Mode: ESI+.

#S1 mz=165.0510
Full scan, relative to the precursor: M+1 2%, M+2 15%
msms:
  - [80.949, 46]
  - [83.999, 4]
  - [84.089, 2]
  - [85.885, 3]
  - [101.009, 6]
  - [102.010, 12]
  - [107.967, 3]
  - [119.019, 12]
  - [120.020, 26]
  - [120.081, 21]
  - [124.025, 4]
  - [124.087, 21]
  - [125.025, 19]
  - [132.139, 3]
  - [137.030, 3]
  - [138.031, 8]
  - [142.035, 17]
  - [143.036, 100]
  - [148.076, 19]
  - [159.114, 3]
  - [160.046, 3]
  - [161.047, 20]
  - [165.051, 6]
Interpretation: Reads as magnesium adduct ion (MgC6H9N2O2+). A better scan would help confirm this. Confidence 0.92. Eluted at 19.4 min. CE 30.

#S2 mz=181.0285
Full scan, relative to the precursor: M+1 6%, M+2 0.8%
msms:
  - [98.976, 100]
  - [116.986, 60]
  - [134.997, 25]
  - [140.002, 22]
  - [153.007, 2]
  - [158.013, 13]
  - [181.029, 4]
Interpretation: Reads as calcium adduct ion (CaC6H9N2O2+). Confidence 0.89. Eluted at 19.5 min. CE 30.

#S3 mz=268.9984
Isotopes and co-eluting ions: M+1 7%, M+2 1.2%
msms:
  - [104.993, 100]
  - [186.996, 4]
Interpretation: Reads as salt cluster ion (C6H9O6Na4+). Confidence 0.97. Eluted at 19.5 min. CE 30.

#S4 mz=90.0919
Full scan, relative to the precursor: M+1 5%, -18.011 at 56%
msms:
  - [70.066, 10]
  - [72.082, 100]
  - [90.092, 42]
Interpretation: Precursor loses H2O to 72.082. By mass alone: 72.082 C4H10N+. No confident formula. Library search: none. Eluted at 19.5 min. CE 30.

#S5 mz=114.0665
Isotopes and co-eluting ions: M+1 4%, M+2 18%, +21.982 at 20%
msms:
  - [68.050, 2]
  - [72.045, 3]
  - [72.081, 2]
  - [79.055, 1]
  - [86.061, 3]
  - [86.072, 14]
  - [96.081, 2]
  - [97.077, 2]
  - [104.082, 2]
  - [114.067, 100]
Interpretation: Tentatively Creatinine, CN1CC(=O)NC1=N or a related isomer (C4H7N3O, [M+H]+). Class: Carboxylic acids and derivatives. Confidence 0.53. Eluted at 19.5 min. CE 30.
Assigned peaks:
72.045 C3H6NO+ loss of CH2N2
86.072 C3H8N3+ loss of CO
114.067 C4H8N3O+ precursor
Ranked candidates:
Creatinine, CN1CC(=O)NC1=N as [M+H]+, p=38%
Creatine, CN(CC(=O)O)C(=N)N as [M+H-H2O]+, p=7%
something else, p=55%

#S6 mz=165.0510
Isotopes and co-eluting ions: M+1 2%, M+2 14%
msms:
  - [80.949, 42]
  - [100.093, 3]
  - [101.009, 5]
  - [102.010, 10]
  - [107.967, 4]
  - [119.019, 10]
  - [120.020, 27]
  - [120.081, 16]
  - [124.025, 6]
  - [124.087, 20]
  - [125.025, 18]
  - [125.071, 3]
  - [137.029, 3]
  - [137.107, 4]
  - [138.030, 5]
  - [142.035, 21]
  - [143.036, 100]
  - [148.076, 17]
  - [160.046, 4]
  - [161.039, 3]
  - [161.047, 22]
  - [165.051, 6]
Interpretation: Reads as magnesium adduct ion (MgC6H9N2O2+). A better scan would help confirm this. Confidence 0.92. Eluted at 19.6 min. CE 30.

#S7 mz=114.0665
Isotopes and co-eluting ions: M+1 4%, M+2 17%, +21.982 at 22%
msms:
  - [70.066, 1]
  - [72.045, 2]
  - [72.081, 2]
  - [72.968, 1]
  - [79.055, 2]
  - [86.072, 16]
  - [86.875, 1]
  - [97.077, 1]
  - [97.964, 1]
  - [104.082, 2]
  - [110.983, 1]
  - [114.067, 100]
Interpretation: Tentatively Creatinine, CN1CC(=O)NC1=N or a related isomer (C4H7N3O, [M+H]+). Confidence 0.53. Eluted at 19.5 min. CE 30.
Assigned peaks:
72.045 C3H6NO+ loss of CH2N2
86.072 C3H8N3+ loss of CO
114.067 C4H8N3O+ precursor
Ranked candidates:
Creatinine, CN1CC(=O)NC1=N as [M+H]+, p=37%
Creatine, CN(CC(=O)O)C(=N)N as [M+H-H2O]+, p=7%
something else, p=56%

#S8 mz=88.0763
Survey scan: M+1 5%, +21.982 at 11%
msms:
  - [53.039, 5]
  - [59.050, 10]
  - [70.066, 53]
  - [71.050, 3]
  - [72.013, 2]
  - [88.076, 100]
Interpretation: Likely formula C4H9NO ([M+H]+, ion C4H10NO+). Confidence 0.87. Eluted at 19.6 min. CE 30.
Assigned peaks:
53.039 C4H5+ loss of H2O + NH3
59.050 C3H7O+ loss of CH3N
70.066 C4H8N+ loss of H2O
71.050 C4H7O+ loss of NH3
88.076 C4H10NO+ precursor
Ranked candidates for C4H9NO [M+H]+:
3-aminobut-3-en-2-ol, C=C(N)C(C)O, p=12%
1-aminobut-3-en-1-ol, C=CCC(N)O, p=4%
2-methylazetidin-2-ol, CC1(O)CCN1, p=4%
something else, p=80%

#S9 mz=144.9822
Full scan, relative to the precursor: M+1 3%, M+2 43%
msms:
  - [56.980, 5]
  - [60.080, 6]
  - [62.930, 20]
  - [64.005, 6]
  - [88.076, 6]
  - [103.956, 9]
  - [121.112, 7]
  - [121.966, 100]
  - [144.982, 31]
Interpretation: Likely inorganic or metal-containing ion. A better scan would help confirm this. Confidence 0.78. Eluted at 19.5 min. CE 30.

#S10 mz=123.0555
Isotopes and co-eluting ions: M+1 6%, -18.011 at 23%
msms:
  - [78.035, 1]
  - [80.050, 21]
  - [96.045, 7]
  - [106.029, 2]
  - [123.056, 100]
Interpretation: Tentatively Nicotinamide, NC(=O)c1cccnc1 (C6H6N2O, [M+H]+). Class: Pyridines and derivatives. Confidence 0.65. Eluted at 19.4 min. CE 30.
Assigned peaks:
78.035 C5H4N+ loss of CH3NO
80.050 C5H6N+ loss of HNCO
96.045 C5H6NO+ loss of HCN
106.029 C6H4NO+ loss of NH3
123.056 C6H7N2O+ precursor
Ranked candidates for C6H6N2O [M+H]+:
Nicotinamide, NC(=O)c1cccnc1, p=65%
something else, p=35%

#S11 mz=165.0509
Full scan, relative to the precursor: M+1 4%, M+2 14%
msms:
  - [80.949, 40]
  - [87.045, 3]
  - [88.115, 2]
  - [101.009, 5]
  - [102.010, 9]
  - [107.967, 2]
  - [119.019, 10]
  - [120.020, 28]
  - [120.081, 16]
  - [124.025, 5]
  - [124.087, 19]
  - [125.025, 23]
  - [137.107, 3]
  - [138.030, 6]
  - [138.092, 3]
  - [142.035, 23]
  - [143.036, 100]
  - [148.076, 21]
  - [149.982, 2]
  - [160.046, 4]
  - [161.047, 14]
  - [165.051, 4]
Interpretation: Reads as magnesium adduct ion (MgC6H9N2O2+). A better scan would help confirm this. Confidence 0.92. Eluted at 19.5 min. CE 30.

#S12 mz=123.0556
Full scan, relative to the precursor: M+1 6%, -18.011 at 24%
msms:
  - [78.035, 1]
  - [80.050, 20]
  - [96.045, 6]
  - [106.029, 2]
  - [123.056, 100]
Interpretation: Tentatively Nicotinamide, NC(=O)c1cccnc1 (C6H6N2O, [M+H]+). Confidence 0.65. Eluted at 19.6 min. CE 30.
Assigned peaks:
78.035 C5H4N+ loss of CH3NO
80.050 C5H6N+ loss of HNCO
96.045 C5H6NO+ loss of HCN
106.029 C6H4NO+ loss of NH3
123.056 C6H7N2O+ precursor
Ranked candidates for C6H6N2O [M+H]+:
Nicotinamide, NC(=O)c1cccnc1, p=65%
something else, p=35%

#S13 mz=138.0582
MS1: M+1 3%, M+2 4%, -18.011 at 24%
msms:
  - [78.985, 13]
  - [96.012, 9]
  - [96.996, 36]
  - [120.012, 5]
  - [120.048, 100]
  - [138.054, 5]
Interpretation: Precursor loses H2O to 120.048, C3H9N to 78.985. No confident formula. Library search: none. Eluted at 19.6 min. CE 30.

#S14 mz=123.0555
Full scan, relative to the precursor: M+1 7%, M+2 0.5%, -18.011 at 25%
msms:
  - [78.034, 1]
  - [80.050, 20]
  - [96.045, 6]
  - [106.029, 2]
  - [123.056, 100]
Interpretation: Tentatively Nicotinamide, NC(=O)c1cccnc1 (C6H6N2O, [M+H]+). Class: Pyridines and derivatives. Confidence 0.65. Eluted at 19.5 min. CE 30.
Assigned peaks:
78.034 C5H4N+ loss of CH3NO
80.050 C5H6N+ loss of HNCO
96.045 C5H6NO+ loss of HCN
106.029 C6H4NO+ loss of NH3
123.056 C6H7N2O+ precursor
Ranked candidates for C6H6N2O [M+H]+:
Nicotinamide, NC(=O)c1cccnc1, p=65%
something else, p=35%

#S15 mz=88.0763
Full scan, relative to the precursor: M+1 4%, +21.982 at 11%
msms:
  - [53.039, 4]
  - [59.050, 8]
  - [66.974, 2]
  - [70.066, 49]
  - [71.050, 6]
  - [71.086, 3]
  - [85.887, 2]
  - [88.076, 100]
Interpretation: Likely formula C4H9NO ([M+H]+, ion C4H10NO+). Confidence 0.87. Eluted at 19.5 min. CE 30.
Assigned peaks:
53.039 C4H5+ loss of H2O + NH3
59.050 C3H7O+ loss of CH3N
70.066 C4H8N+ loss of H2O
71.050 C4H7O+ loss of NH3
88.076 C4H10NO+ precursor
Ranked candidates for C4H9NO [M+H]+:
3-aminobut-3-en-2-ol, C=C(N)C(C)O, p=12%
1-aminobut-3-en-1-ol, C=CCC(N)O, p=4%
2-methylazetidin-2-ol, CC1(O)CCN1, p=4%
something else, p=80%

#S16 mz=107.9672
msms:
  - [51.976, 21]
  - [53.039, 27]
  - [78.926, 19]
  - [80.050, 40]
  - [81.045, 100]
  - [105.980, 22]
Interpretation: No confident formula. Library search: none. Eluted at 19.5 min. CE 30.

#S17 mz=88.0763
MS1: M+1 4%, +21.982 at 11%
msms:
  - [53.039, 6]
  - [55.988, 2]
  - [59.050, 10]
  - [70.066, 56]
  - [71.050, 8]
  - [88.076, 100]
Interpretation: Likely formula C4H9NO ([M+H]+, ion C4H10NO+). Confidence 0.87. Eluted at 19.5 min. CE 30.
Assigned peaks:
53.039 C4H5+ loss of H2O + NH3
59.050 C3H7O+ loss of CH3N
70.066 C4H8N+ loss of H2O
71.050 C4H7O+ loss of NH3
88.076 C4H10NO+ precursor
Ranked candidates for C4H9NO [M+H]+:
3-aminobut-3-en-2-ol, C=C(N)C(C)O, p=12%
1-aminobut-3-en-1-ol, C=CCC(N)O, p=4%
2-methylazetidin-2-ol, CC1(O)CCN1, p=4%
something else, p=80%

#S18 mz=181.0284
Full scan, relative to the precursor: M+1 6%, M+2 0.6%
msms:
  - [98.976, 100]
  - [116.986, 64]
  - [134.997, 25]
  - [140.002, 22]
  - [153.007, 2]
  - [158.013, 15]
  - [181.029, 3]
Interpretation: Reads as calcium adduct ion (CaC6H9N2O2+). Confidence 0.89. Eluted at 19.5 min. CE 30.

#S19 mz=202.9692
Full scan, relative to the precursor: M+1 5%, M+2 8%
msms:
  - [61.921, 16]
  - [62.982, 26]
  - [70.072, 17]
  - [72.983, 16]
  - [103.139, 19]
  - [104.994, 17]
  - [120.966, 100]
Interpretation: Likely inorganic or metal-containing ion. Confidence 0.65. Eluted at 19.5 min. CE 30.

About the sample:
Species: Mus musculus
Instrument: Thermo Q Exactive HF-X Orbitrap
Study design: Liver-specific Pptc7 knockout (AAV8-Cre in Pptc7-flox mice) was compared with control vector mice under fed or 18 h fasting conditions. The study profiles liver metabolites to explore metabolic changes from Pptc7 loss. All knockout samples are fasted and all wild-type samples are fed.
Material: Liver
Treatment: fed (control)
Method: HILIC positive mode
Extract: acetonitrile/methanol/water 4/4/2
Genotype: wild type
Dataset: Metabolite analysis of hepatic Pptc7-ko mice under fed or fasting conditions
